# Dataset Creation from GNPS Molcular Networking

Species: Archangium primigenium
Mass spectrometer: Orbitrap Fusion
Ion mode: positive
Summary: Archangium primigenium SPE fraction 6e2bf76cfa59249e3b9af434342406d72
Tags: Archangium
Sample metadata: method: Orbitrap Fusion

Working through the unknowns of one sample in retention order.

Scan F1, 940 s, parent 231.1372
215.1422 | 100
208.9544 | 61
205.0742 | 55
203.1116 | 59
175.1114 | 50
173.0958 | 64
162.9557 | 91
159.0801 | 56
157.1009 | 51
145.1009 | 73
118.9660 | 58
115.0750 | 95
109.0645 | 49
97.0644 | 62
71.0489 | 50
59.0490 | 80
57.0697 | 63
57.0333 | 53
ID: Best ion formula, uncertain: C15H19O2+.
Assigned peaks: 57.0333 C3H5O+; 57.0697 C4H9+; 59.0490 C3H7O+; 71.0489 C4H7O+; 97.0644 C6H9O+; 109.0645 C7H9O+; 115.0750 C6H11O2+; 145.1009 C11H13+ (C4H6O2 lost); 157.1009 C12H13+ (C3H6O2 lost); 159.0801 C11H11O+ (C4H8O lost); 173.0958 C12H13O+ (C3H6O lost); 175.1114 C12H15O+ (C3H4O lost)

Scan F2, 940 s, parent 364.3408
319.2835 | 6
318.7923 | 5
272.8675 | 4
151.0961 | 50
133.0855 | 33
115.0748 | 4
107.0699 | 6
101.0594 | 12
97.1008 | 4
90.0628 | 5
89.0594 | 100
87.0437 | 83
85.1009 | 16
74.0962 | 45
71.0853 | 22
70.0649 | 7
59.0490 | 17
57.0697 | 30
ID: Best ion formula, uncertain: C20H46NO4+.
Assigned peaks: 57.0697 C4H9+; 59.0490 C3H7O+; 71.0853 C5H11+; 85.1009 C6H13+; 87.0437 C4H7O2+; 97.1008 C7H13+; 101.0594 C5H9O2+; 107.0699 C4H11O3+; 115.0748 C6H11O2+; 151.0961 C6H15O4+; 319.2835 C18H39O4+ (C2H7N lost)

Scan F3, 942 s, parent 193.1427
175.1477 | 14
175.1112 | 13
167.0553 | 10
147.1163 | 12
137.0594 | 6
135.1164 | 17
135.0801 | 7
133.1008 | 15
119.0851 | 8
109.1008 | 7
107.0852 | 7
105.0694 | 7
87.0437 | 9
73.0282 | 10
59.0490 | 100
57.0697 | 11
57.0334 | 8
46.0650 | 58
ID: Ion C9H21O4+, likely [M+H]+ of C9H20O4; structure open.

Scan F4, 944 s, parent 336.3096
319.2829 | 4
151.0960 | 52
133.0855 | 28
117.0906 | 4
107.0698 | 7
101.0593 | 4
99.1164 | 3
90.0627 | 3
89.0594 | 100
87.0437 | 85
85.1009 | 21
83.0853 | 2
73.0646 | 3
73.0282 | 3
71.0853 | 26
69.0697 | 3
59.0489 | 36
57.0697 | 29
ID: [M+NH4]+ of C18H38O4; a weak lead is Triethylene Glycol Monododecyl Ether, CCCCCCCCCCCCOCCOCCOCCO or something close to it. Class: Organooxygen compounds.
Chance of each structure for C18H38O4 [M+NH4]+: Triethylene Glycol Monododecyl Ether, CCCCCCCCCCCCOCCOCCOCCO, p=0.50; something else, p=0.50
Assigned peaks: 57.0697 C4H9+; 59.0489 C3H7O+; 71.0853 C5H11+; 85.1009 C6H13+; 87.0437 C4H7O2+; 107.0698 C4H11O3+; 117.0906 C6H13O2+; 151.0960 C6H15O4+

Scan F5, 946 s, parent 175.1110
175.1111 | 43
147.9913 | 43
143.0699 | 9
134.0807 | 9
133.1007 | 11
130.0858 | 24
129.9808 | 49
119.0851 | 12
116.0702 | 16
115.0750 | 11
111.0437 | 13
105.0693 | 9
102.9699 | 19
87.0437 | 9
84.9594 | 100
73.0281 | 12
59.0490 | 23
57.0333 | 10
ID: Best ion formula, uncertain: C12H15O+. This spectrum alone may not be enough to confirm it. Some main peaks are unassigned, so the spectrum may be mixed.

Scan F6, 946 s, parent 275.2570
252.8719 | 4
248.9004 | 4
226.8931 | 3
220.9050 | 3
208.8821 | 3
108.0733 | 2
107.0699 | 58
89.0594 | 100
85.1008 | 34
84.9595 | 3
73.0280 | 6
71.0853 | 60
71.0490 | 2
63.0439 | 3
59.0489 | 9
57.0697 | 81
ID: [M+H]+ of C16H34O3; probably 2-(2-dodecoxyethoxy)ethanol, CCCCCCCCCCCCOCCOCCO or a near isomer. Class: Organooxygen compounds.
Chance of each structure for C16H34O3 [M+H]+: 2-(2-dodecoxyethoxy)ethanol, CCCCCCCCCCCCOCCOCCO, p=0.77; something else, p=0.23
Assigned peaks: 57.0697 C4H9+; 59.0489 C3H7O+; 71.0853 C5H11+; 73.0280 C3H5O2+; 85.1008 C6H13+; 107.0699 C4H11O3+

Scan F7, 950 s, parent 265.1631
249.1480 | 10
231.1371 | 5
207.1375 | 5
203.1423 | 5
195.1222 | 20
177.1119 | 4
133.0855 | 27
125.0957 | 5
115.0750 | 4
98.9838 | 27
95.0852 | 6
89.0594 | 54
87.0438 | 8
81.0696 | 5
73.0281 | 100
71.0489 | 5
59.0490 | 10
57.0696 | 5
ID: Ion C12H25O6+, likely [M+H]+ of C12H24O6; structure open.
Assigned peaks: 57.0696 C4H9+; 59.0490 C3H7O+; 71.0489 C4H7O+; 73.0281 C3H5O2+; 81.0696 C6H9+; 87.0438 C4H7O2+; 89.0594 C4H9O2+; 95.0852 C7H11+; 115.0750 C6H11O2+; 125.0957 C8H13O+; 133.0855 C6H13O3+; 177.1119 C8H17O4+ (C4H8O2 lost); 195.1222 C8H19O5+ (C4H6O lost)

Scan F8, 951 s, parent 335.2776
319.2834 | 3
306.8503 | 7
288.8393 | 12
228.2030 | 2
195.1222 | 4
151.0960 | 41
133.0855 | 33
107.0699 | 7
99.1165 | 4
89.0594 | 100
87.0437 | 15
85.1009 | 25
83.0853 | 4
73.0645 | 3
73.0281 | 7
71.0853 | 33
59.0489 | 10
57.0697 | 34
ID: [M+H]+ of C18H38O5; a weak lead is 2-[2-[2-(2-decoxyethoxy)ethoxy]ethoxy]ethanol, CCCCCCCCCCOCCOCCOCCOCCO or something close to it. Class: Organooxygen compounds.
Chance of each structure for C18H38O5 [M+H]+: 2-[2-[2-(2-decoxyethoxy)ethoxy]ethoxy]ethanol, CCCCCCCCCCOCCOCCOCCOCCO, p=0.67; something else, p=0.33
Assigned peaks: 57.0697 C4H9+; 59.0489 C3H7O+; 71.0853 C5H11+; 73.0281 C3H5O2+; 85.1009 C6H13+; 87.0437 C4H7O2+; 99.1165 C7H15+; 107.0699 C4H11O3+; 151.0960 C6H15O4+; 195.1222 C8H19O5+

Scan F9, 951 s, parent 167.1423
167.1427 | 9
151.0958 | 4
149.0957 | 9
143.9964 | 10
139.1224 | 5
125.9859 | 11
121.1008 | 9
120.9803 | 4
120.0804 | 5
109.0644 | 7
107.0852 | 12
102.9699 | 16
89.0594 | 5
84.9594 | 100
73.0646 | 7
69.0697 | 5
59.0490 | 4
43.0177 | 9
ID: Ion C11H19O+, likely [M+H]+ of C11H18O; structure open. Some main peaks are unassigned, so the spectrum may be mixed.

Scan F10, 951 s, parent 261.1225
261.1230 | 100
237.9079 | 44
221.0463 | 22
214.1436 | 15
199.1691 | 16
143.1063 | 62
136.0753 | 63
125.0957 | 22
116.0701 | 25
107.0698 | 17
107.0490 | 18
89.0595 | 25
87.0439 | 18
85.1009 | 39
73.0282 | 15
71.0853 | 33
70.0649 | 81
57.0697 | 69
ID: [M+H]+ of C14H16N2O3; probably cyclo(tyrosyl-prolyl), O=C1NC(Cc2ccc(O)cc2)C(=O)N2CCCC12 or a near isomer.
Assigned peaks: 57.0697 C4H9+; 70.0649 C4H8N+; 71.0853 C5H11+; 73.0282 C3H5O2+; 85.1009 C6H13+; 87.0439 C4H7O2+; 107.0490 C7H7O+; 107.0698 C4H11O3+; 116.0701 C5H10NO2+; 125.0957 C8H13O+; 136.0753 C8H10NO+; 261.1230 C14H17N2O3+ precursor

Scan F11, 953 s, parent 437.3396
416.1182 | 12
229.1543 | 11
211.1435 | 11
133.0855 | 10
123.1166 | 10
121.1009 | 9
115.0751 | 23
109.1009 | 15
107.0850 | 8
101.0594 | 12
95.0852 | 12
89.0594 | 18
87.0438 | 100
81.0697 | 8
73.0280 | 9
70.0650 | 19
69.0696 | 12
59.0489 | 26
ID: Fragments with one fitting formula: 133.0855 C6H13O3+, 123.1166 C9H15+, 121.1009 C9H13+, 115.0751 C6H11O2+, 109.1009 C8H13+, 107.0850 C8H11+, 101.0594 C5H9O2+, 95.0852 C7H11+, 89.0594 C4H9O2+, 87.0438 C4H7O2+, 81.0697 C6H9+, 73.0280 C3H5O2+, 70.0650 C4H8N+, 69.0696 C5H9+, 59.0489 C3H7O+.

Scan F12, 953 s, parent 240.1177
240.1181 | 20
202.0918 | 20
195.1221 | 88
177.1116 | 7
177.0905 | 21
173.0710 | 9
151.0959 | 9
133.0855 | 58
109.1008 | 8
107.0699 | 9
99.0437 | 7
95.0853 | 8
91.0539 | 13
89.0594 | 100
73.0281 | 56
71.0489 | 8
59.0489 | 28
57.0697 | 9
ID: Fragments with one fitting formula: 109.1008 C8H13+, 107.0699 C4H11O3+, 95.0853 C7H11+, 91.0539 C7H7+, 73.0281 C3H5O2+, 71.0489 C4H7O+, 59.0489 C3H7O+, 57.0697 C4H9+.

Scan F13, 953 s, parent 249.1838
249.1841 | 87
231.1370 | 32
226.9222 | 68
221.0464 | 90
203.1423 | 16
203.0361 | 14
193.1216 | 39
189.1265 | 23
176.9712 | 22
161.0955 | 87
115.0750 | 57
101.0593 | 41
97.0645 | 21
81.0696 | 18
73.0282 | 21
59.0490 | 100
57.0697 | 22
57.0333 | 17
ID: Best ion formula, uncertain: C16H25O2+.
Assigned peaks: 57.0333 C3H5O+; 57.0697 C4H9+; 59.0490 C3H7O+; 73.0282 C3H5O2+; 81.0696 C6H9+; 97.0645 C6H9O+; 101.0593 C5H9O2+; 115.0750 C6H11O2+; 161.0955 C11H13O+ (C5H12O lost); 189.1265 C13H17O+ (C3H8O lost); 193.1216 C12H17O2+ (C4H8 lost); 203.1423 C14H19O+ (C2H6O lost); 249.1841 C16H25O2+ precursor

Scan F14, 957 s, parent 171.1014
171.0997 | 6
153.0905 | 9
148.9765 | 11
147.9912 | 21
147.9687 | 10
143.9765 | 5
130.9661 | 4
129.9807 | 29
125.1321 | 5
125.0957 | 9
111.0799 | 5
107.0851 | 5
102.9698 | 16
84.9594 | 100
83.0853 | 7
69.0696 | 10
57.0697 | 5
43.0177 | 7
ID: The ion is C9H15O3+. Another ion of the same compound would help confirm this. Some main peaks are unassigned, so the spectrum may be mixed.

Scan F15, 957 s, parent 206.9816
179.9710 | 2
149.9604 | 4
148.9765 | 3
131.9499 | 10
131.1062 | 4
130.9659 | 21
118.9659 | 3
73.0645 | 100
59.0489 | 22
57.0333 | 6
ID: Unassigned.

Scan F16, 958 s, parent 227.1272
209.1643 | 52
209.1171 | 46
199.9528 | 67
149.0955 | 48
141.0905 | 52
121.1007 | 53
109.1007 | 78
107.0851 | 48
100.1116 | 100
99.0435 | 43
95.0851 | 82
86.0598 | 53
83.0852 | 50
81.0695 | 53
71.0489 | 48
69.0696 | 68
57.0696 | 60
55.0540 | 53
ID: Mass differences fit H2O to 209.1171, C5H8O4 to 95.0851, C6H10O4 to 81.0695. Fragments with one fitting formula: 149.0955 C10H13O+, 141.0905 C8H13O2+, 121.1007 C9H13+, 109.1007 C8H13+, 107.0851 C8H11+, 99.0435 C5H7O2+, 95.0851 C7H11+, 83.0852 C6H11+, 81.0695 C6H9+, 71.0489 C4H7O+, 69.0696 C5H9+, 57.0696 C4H9+, 55.0540 C4H7+.

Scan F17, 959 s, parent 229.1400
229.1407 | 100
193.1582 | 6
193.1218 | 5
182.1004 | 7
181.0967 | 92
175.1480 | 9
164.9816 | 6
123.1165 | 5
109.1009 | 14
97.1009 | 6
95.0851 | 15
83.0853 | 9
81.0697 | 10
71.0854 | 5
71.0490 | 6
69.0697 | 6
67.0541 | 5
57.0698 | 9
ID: Best ion formula, uncertain: C10H22NaO4+. Another ion of the same compound would help confirm this.

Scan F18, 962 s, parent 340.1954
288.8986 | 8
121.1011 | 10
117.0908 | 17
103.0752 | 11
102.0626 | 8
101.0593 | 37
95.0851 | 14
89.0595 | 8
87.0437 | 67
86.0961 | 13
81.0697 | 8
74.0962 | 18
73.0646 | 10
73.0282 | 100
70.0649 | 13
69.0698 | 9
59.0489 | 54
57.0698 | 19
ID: Ion C14H30NO8+, likely [M+NH4]+ of C14H26O8; structure open.
Assigned peaks: 57.0698 C4H9+; 59.0489 C3H7O+; 69.0698 C5H9+; 73.0282 C3H5O2+; 73.0646 C4H9O+; 81.0697 C6H9+; 87.0437 C4H7O2+; 89.0595 C4H9O2+; 95.0851 C7H11+; 101.0593 C5H9O2+; 103.0752 C5H11O2+; 117.0908 C6H13O2+; 121.1011 C9H13+

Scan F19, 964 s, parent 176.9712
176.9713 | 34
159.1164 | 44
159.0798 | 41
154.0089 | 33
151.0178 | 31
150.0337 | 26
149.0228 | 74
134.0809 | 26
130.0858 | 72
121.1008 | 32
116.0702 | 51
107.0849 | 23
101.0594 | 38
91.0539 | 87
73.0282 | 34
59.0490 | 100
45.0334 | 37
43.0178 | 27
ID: No confident match or formula.

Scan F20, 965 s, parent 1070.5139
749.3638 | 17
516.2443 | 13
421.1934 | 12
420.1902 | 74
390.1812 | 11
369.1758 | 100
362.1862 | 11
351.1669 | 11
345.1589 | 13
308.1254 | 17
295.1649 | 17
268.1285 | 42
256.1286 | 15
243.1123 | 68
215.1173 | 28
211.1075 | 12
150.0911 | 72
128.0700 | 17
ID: Fragments with one fitting formula: 150.0911 C9H12NO+, 128.0700 C6H10NO2+.

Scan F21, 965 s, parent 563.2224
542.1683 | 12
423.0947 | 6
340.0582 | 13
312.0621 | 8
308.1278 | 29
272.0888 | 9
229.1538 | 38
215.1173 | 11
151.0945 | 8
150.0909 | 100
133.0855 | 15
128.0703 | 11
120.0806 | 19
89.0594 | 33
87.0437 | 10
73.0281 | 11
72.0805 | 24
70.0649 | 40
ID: Fragments with one fitting formula: 150.0909 C9H12NO+, 133.0855 C6H13O3+, 128.0703 C6H10NO2+, 120.0806 C8H10N+, 89.0594 C4H9O2+, 87.0437 C4H7O2+, 73.0281 C3H5O2+, 72.0805 C4H10N+, 70.0649 C4H8N+.

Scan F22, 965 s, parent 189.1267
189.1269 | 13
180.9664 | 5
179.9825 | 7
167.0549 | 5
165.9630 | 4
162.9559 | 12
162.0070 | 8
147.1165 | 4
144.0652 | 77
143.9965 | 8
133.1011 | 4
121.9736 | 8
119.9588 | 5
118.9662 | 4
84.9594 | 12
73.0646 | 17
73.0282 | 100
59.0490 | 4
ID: Best ion formula, uncertain: C13H17O+. This spectrum alone may not be enough to confirm it. Some main peaks are unassigned, so the spectrum may be mixed.

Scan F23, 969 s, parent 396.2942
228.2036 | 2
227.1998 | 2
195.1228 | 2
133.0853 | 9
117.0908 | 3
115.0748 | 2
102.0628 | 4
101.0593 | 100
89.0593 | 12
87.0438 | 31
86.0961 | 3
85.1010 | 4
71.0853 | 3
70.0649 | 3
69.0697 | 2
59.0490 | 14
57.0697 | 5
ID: Ion C19H42NO7+, likely [M+NH4]+ of C19H38O7; structure open.
Assigned peaks: 57.0697 C4H9+; 59.0490 C3H7O+; 87.0438 C4H7O2+; 89.0593 C4H9O2+; 101.0593 C5H9O2+; 133.0853 C6H13O3+

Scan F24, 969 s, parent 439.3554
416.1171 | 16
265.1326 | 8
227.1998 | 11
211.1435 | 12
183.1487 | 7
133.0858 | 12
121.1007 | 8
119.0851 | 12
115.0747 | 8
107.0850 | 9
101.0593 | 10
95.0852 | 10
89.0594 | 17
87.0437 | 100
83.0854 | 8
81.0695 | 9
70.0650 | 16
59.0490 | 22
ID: Fragments with one fitting formula: 133.0858 C6H13O3+, 121.1007 C9H13+, 119.0851 C9H11+, 115.0747 C6H11O2+, 107.0850 C8H11+, 101.0593 C5H9O2+, 95.0852 C7H11+, 89.0594 C4H9O2+, 87.0437 C4H7O2+, 83.0854 C6H11+, 81.0695 C6H9+, 70.0650 C4H8N+, 59.0490 C3H7O+.

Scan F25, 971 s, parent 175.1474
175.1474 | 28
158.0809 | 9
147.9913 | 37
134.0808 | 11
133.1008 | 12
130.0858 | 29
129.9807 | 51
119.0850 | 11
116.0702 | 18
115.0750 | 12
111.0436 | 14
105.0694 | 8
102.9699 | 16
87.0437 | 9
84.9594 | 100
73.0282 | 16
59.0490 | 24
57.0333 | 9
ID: Best ion formula, uncertain: C13H19+. This spectrum alone may not be enough to confirm it. Some main peaks are unassigned, so the spectrum may be mixed.
